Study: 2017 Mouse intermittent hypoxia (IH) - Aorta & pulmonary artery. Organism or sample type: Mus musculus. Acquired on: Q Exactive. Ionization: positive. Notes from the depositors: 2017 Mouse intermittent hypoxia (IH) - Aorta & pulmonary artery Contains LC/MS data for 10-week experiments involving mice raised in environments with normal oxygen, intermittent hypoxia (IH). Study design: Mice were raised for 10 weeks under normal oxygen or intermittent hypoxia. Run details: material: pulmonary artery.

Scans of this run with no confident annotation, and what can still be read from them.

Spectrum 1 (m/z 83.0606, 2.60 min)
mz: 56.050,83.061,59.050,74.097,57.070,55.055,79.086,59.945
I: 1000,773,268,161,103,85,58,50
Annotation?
[M+H]+ of C4H6N2; best candidate, uncertain: Fomepizole, Cc1cn[nH]c1. Class: Azoles.
Chance of each structure for C4H6N2 [M+H]+: Fomepizole, Cc1cn[nH]c1, p=63%; 4-methylimidazole, Cc1cnc[nH]1, p=6%; something else, p=31%
Peaks: m/z 56.050 C3H6N+ loss of HCN; m/z 83.061 C4H7N2+ (precursor)

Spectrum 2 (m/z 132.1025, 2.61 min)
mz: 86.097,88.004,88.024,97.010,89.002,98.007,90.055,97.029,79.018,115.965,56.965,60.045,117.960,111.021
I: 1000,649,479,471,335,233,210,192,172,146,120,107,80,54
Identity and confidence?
Likely formula C6H13NO2 ([M+H]+, ion C6H14NO2+). Much of the strong signal is not assigned to this ion.

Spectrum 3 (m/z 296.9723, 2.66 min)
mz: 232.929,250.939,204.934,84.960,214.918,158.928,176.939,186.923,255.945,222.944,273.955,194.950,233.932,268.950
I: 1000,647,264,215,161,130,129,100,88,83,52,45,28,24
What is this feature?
Likely inorganic or metal-containing ion.
